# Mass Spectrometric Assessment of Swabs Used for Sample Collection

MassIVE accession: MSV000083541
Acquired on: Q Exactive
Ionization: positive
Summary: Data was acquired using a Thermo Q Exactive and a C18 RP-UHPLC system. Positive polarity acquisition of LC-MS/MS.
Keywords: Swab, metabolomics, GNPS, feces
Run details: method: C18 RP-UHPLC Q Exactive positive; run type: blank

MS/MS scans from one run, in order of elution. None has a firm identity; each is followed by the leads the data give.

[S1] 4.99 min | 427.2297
ions = {427.2300: (100, "C20H36NaO8+ (precursor)"), 143.1063: (24, "C8H15O2+"), 187.1488: (21, "C14H19+"), 89.0598: (21, "C4H9O2+"), 131.0854: 18, 145.1015: (18, "C11H13+"), 95.0857: (15, "C7H11+"), 79.0545: (15, "C6H7+"), 105.0700: (14, "C8H9+"), 133.1013: 13, 81.0702: (12, "C6H9+"), 93.0699: (12, "C7H9+"), 119.0858: (12, "C9H11+"), 73.0287: (11, "C3H5O2+")}
Best ion formula, uncertain: C20H36NaO8+. This spectrum alone may not be enough to confirm it.

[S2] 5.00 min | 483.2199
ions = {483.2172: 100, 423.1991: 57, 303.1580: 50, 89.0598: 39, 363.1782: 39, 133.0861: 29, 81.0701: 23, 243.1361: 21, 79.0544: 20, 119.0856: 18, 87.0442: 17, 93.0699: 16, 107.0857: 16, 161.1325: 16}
Losses from the precursor: C2H4O2 to 423.1991, C6H12O6 to 303.1580. By mass alone: 161.1325 C12H17+, 119.0856 C9H11+, 107.0857 C8H11+, 93.0699 C7H9+, 89.0598 C4H9O2+, 87.0442 C4H7O2+, 81.0701 C6H9+, 79.0544 C6H7+. Ranked ion formulas (unconfirmed): C22H36NaO10+ (100% of fragment height). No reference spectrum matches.

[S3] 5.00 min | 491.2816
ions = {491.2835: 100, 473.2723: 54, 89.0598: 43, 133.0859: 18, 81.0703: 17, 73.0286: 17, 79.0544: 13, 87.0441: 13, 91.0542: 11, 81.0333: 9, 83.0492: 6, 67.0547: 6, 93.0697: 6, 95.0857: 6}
Losses from the precursor: H2O to 473.2723. By mass alone: 95.0857 C7H11+, 93.0697 C7H9+, 91.0542 C7H7+, 89.0598 C4H9O2+, 87.0441 C4H7O2+, 83.0492 C5H7O+, 81.0703 C6H9+, 79.0544 C6H7+, 73.0286 C3H5O2+, 67.0547 C5H7+. No confident formula. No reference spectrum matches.

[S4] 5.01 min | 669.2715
ions = {169.1012: (100, "C13H13+"), 95.0492: (78, "C6H7O+"), 81.0337: (65, "C5H5O+"), 79.0544: (61, "C6H7+"), 227.1432: (57, "C16H19O+"), 83.0493: (48, "C5H7O+"), 91.0543: (45, "C7H7+"), 81.0701: (45, "C6H9+"), 131.0856: 44, 105.0699: (42, "C8H9+"), 89.0598: (40, "C4H9O2+"), 67.0546: (38, "C5H7+"), 141.0699: (35, "C11H9+"), 143.0857: (34, "C11H11+")}
Likely formula C30H46O15 ([M+Na]+, ion C30H46NaO15+). This ion alone may not settle the call.

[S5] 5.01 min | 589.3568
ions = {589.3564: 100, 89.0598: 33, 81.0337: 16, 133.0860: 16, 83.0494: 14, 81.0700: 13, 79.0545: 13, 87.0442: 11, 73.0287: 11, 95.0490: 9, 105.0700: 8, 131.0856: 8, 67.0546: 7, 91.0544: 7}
Ranked ion formulas (unconfirmed): C30H53O11+ (97% of fragment height). The first would be C30H52O11 as [M+H]+. Under C30H53O11+: fragments: 105.0700 C8H9+, 95.0490 C6H7O+, 91.0544 C7H7+, 89.0598 C4H9O2+, 87.0442 C4H7O2+, 83.0494 C5H7O+, 81.0700 C6H9+, 81.0337 C5H5O+, 79.0545 C6H7+, 73.0287 C3H5O2+, 67.0546 C5H7+. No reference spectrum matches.

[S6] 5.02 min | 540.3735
ions = {241.1801: (100, "C14H25O3+"), 89.0599: (78, "C4H9O2+"), 133.0861: 37, 81.0701: (31, "C6H9+"), 79.0545: (25, "C6H7+"), 73.0287: (24, "C3H5O2+"), 95.0857: (24, "C7H11+"), 93.0700: (21, "C7H9+"), 83.0492: (19, "C5H7O+"), 87.0441: (17, "C4H7O2+"), 81.0336: (17, "C5H5O+"), 171.1382: (16, "C10H19O2+"), 67.0548: (16, "C5H7+"), 131.0856: 14}
Likely formula C26H50O10 ([M+NH4]+, ion C26H54NO10+). This scan alone may not settle the call.

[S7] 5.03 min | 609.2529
ions = {89.0598: (100, "C4H9O2+"), 81.0337: (73, "C5H5O+"), 83.0493: (72, "C5H7O+"), 71.0495: (69, "C4H7O+"), 79.0545: (66, "C6H7+"), 105.0699: (58, "C8H9+"), 143.0857: (57, "C11H11+"), 133.0861: 57, 91.0544: (56, "C7H7+"), 81.0701: (54, "C6H9+"), 609.2516: (54, "C28H42NaO13+ (precursor)"), 549.2311: (52, "C26H38NaO11+ (C2H4O2 lost)"), 93.0699: (51, "C7H9+"), 95.0493: (49, "C6H7O+")}
Best ion formula, uncertain: C28H42NaO13+.

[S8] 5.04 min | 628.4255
ions = {241.1799: (100, "C14H25O3+"), 89.0598: (23, "C4H9O2+"), 133.0860: 13, 81.0337: (10, "C5H5O+"), 95.0856: (9, "C7H11+"), 79.0544: (7, "C6H7+"), 81.0701: (7, "C6H9+"), 83.0493: (6, "C5H7O+"), 242.1831: 6, 93.0700: (6, "C7H9+"), 87.0441: (5, "C4H7O2+"), 131.0857: 5, 105.0698: (5, "C8H9+"), 91.0543: (4, "C7H7+")}
Likely formula C30H58O12 ([M+NH4]+, ion C30H62NO12+).

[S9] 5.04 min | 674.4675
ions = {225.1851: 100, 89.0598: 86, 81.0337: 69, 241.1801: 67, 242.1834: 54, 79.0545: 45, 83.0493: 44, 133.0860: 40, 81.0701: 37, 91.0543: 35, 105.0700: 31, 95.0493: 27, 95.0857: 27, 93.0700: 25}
By mass alone: 105.0700 C8H9+, 95.0857 C7H11+, 95.0493 C6H7O+, 93.0700 C7H9+, 91.0543 C7H7+, 89.0598 C4H9O2+, 83.0493 C5H7O+, 81.0701 C6H9+, 81.0337 C5H5O+, 79.0545 C6H7+. Ranked ion formulas (unconfirmed): C32H68NO13+ (94% of fragment height). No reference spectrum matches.

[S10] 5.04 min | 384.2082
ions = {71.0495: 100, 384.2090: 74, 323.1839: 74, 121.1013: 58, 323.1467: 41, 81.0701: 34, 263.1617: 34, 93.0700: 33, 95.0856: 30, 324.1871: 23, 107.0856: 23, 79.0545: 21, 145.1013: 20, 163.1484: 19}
By mass alone: 163.1484 C12H19+, 145.1013 C11H13+, 121.1013 C9H13+, 107.0856 C8H11+, 95.0856 C7H11+, 93.0700 C7H9+, 81.0701 C6H9+, 79.0545 C6H7+, 71.0495 C4H7O+. No confident formula. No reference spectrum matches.

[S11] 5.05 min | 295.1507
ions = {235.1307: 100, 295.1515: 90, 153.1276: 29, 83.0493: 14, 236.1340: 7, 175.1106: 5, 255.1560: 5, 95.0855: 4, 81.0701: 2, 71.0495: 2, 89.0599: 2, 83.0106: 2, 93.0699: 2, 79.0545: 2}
Losses from the precursor: C2H4O2 to 235.1307. By mass alone: 153.1276 C10H17O+, 83.0493 C5H7O+. Ranked ion formulas (unconfirmed): C12H27N2O2S2+ (77% of fragment height). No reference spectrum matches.

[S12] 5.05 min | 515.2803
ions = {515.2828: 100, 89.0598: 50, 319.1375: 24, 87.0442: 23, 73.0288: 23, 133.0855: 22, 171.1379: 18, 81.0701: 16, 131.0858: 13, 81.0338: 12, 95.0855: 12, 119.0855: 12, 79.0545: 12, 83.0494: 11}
By mass alone: 119.0855 C9H11+, 95.0855 C7H11+, 89.0598 C4H9O2+, 87.0442 C4H7O2+, 83.0494 C5H7O+, 81.0701 C6H9+, 81.0338 C5H5O+, 79.0545 C6H7+, 73.0288 C3H5O2+. No confident formula. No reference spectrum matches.

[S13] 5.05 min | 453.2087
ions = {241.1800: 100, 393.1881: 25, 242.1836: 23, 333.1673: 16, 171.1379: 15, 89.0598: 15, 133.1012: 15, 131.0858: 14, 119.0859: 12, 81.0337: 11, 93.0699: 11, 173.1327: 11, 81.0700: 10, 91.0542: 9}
Losses from the precursor: C2H4O2 to 393.1881. By mass alone: 173.1327 C13H17+, 119.0859 C9H11+, 93.0699 C7H9+, 91.0542 C7H7+, 89.0598 C4H9O2+, 81.0700 C6H9+, 81.0337 C5H5O+. Ranked ion formulas (unconfirmed): C21H34NaO9+ (94% of fragment height). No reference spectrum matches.

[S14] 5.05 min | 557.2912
ions = {557.2936: (100, "C26H46NaO11+ (precursor)"), 89.0598: (20, "C4H9O2+"), 133.0861: 11, 59.0497: (10, "C3H7O+"), 81.0701: (8, "C6H9+"), 87.0441: (8, "C4H7O2+"), 79.0545: (7, "C6H7+"), 225.1851: (7, "C14H25O2+"), 81.0337: (7, "C5H5O+"), 171.1381: (7, "C10H19O2+"), 83.0494: (6, "C5H7O+"), 73.0288: (6, "C3H5O2+"), 95.0854: (6, "C7H11+"), 91.0541: (5, "C7H7+")}
Likely formula C26H46O11 ([M+Na]+, ion C26H46NaO11+). This ion alone may not settle the call.

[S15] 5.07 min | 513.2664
ions = {513.2676: (100, "C25H38N4NaO6+ (precursor)"), 89.0598: 18, 171.1381: (14, "C10H19O2+"), 87.0441: (10, "C4H7O2+"), 133.0858: 10, 81.0337: (8, "C5H5O+"), 81.0701: (8, "C6H9+"), 79.0544: (7, "C6H7+"), 83.0493: (7, "C5H7O+"), 95.0856: (6, "C7H11+"), 73.0287: (6, "C3H5O2+"), 67.0545: (6, "C5H7+"), 93.0700: (5, "C7H9+"), 131.0855: 5}
Best ion formula, uncertain: C25H38N4NaO6+. This spectrum alone may not be enough to confirm it.

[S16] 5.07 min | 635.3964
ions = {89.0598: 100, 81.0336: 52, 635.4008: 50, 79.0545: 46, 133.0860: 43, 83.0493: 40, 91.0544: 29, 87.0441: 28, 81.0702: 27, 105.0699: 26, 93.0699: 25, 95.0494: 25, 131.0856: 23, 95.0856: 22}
By mass alone: 105.0699 C8H9+, 95.0856 C7H11+, 95.0494 C6H7O+, 93.0699 C7H9+, 91.0544 C7H7+, 89.0598 C4H9O2+, 87.0441 C4H7O2+, 83.0493 C5H7O+, 81.0702 C6H9+, 81.0336 C5H5O+, 79.0545 C6H7+. Ranked ion formulas (unconfirmed): C32H59O12+ (96% of fragment height). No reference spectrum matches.

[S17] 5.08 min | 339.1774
ions = {339.1781: (100, "C16H28NaO6+ (precursor)"), 279.1555: 35, 81.0701: (12, "C6H9+"), 159.1172: (11, "C12H15+ (C4H13NaO6 lost)"), 95.0856: (11, "C7H11+"), 93.0699: (7, "C7H9+"), 213.0108: 7, 117.0698: (7, "C9H9+"), 87.0442: (7, "C4H7O2+"), 89.0597: (7, "C4H9O2+"), 73.0286: (6, "C3H5O2+"), 105.0701: (6, "C8H9+"), 173.1328: (6, "C13H17+ (C3H11NaO6 lost)"), 131.0860: 5}
Likely formula C16H28O6 ([M+Na]+, ion C16H28NaO6+).

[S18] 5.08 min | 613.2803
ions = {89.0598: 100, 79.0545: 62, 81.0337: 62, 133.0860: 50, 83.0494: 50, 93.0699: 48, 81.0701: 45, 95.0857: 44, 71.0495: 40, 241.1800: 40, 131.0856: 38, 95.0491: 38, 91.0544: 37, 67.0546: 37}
By mass alone: 95.0857 C7H11+, 95.0491 C6H7O+, 93.0699 C7H9+, 91.0544 C7H7+, 89.0598 C4H9O2+, 83.0494 C5H7O+, 81.0701 C6H9+, 81.0337 C5H5O+, 79.0545 C6H7+, 71.0495 C4H7O+, 67.0546 C5H7+. Ranked ion formulas (unconfirmed): C25H45N2O15+ (96% of fragment height); C37H41O8+ (96% of fragment height). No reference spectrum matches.

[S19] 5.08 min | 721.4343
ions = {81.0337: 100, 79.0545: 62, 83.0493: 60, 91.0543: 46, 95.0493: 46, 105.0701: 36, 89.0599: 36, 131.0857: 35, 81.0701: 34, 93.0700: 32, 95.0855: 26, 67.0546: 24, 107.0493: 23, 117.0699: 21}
By mass alone: 117.0699 C9H9+, 107.0493 C7H7O+, 105.0701 C8H9+, 95.0855 C7H11+, 95.0493 C6H7O+, 93.0700 C7H9+, 91.0543 C7H7+, 89.0599 C4H9O2+, 83.0493 C5H7O+, 81.0701 C6H9+, 81.0337 C5H5O+, 79.0545 C6H7+, 67.0546 C5H7+. Ranked ion formulas (unconfirmed): C36H65O14+ (100% of fragment height). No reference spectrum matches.

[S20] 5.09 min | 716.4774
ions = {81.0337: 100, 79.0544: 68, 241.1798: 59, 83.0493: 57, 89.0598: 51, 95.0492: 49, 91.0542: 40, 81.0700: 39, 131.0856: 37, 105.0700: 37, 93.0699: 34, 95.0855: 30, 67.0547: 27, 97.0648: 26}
By mass alone: 105.0700 C8H9+, 97.0648 C6H9O+, 95.0855 C7H11+, 95.0492 C6H7O+, 93.0699 C7H9+, 91.0542 C7H7+, 89.0598 C4H9O2+, 83.0493 C5H7O+, 81.0700 C6H9+, 81.0337 C5H5O+, 79.0544 C6H7+, 67.0547 C5H7+. Ranked ion formulas (unconfirmed): C34H70NO14+ (100% of fragment height). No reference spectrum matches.

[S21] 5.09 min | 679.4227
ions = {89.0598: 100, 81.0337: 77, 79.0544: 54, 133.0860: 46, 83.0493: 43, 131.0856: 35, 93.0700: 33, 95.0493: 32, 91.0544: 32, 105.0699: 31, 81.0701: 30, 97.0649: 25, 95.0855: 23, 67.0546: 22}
By mass alone: 105.0699 C8H9+, 97.0649 C6H9O+, 95.0855 C7H11+, 95.0493 C6H7O+, 93.0700 C7H9+, 91.0544 C7H7+, 89.0598 C4H9O2+, 83.0493 C5H7O+, 81.0701 C6H9+, 81.0337 C5H5O+, 79.0544 C6H7+, 67.0546 C5H7+. Ranked ion formulas (unconfirmed): C34H63O13+ (96% of fragment height). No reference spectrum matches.

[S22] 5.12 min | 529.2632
ions = {171.1170: (100, "C13H15+"), 229.1591: (52, "C16H21O+"), 95.0492: (51, "C6H7O+"), 89.0597: (40, "C4H9O2+"), 211.1483: (38, "C16H19+"), 131.0856: 37, 143.0858: (36, "C11H11+"), 91.0542: (33, "C7H7+"), 171.1382: (32, "C10H19O2+"), 129.0699: (30, "C10H9+"), 169.1014: (28, "C13H13+"), 93.0699: (27, "C7H9+"), 105.0700: (27, "C8H9+"), 155.0856: (27, "C12H11+")}
Likely formula C26H40O11 ([M+H]+, ion C26H41O11+).

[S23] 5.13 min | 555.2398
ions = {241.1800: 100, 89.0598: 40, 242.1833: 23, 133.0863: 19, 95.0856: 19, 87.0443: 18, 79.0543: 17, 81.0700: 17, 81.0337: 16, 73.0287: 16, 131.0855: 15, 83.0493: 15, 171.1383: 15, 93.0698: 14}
By mass alone: 171.1383 C10H19O2+, 95.0856 C7H11+, 93.0698 C7H9+, 89.0598 C4H9O2+, 87.0443 C4H7O2+, 83.0493 C5H7O+, 81.0700 C6H9+, 81.0337 C5H5O+, 79.0543 C6H7+, 73.0287 C3H5O2+. Ranked ion formulas (unconfirmed): C25H40NaO12+ (94% of fragment height). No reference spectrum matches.

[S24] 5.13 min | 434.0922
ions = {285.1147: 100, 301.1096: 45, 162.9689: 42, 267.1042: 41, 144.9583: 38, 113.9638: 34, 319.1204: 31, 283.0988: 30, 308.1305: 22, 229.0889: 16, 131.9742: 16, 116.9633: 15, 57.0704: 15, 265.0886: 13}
Probably not a sample metabolite as such: iron adduct ion, FeC16H28NO7S+.

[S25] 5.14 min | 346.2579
ions = {87.0442: (100, "C4H7O2+"), 346.2593: (6, "C18H36NO5+ (precursor)")}
Ion formula C18H36NO5+; adduct and structure open. This scan alone may not settle the call.

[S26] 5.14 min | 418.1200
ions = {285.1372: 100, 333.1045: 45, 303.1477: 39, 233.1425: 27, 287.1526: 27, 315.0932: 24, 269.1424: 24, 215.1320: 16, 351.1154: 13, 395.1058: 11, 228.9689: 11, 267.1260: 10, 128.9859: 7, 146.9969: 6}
Likely metal adduct ion.

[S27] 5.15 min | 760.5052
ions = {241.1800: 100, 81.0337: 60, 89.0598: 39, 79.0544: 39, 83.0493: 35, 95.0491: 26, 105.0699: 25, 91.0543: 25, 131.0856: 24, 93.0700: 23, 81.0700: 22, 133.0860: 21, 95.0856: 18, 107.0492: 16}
By mass alone: 107.0492 C7H7O+, 105.0699 C8H9+, 95.0856 C7H11+, 95.0491 C6H7O+, 93.0700 C7H9+, 91.0543 C7H7+, 89.0598 C4H9O2+, 83.0493 C5H7O+, 81.0700 C6H9+, 81.0337 C5H5O+, 79.0544 C6H7+. No confident formula. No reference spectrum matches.

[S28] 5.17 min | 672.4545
ions = {241.1799: (100, "C14H25O3+"), 89.0598: (32, "C4H9O2+"), 81.0337: (18, "C5H5O+"), 129.0910: (17, "C7H13O2+"), 133.0860: 15, 83.0493: (13, "C5H7O+"), 79.0544: (12, "C6H7+"), 95.0856: (11, "C7H11+"), 91.0543: (10, "C7H7+"), 81.0701: (9, "C6H9+"), 95.0491: (9, "C6H7O+"), 131.0855: 8, 105.0700: (8, "C8H9+"), 67.0546: (6, "C5H7+")}
Likely formula C32H62O13 ([M+NH4]+, ion C32H66NO13+).

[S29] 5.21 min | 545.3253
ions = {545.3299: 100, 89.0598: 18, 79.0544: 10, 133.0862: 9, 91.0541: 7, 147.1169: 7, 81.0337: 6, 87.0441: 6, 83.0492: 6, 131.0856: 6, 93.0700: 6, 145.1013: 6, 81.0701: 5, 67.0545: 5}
By mass alone: 147.1169 C11H15+, 145.1013 C11H13+, 93.0700 C7H9+, 91.0541 C7H7+, 89.0598 C4H9O2+, 87.0441 C4H7O2+, 83.0492 C5H7O+, 81.0701 C6H9+, 81.0337 C5H5O+, 79.0544 C6H7+, 67.0545 C5H7+. No confident formula. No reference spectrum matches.
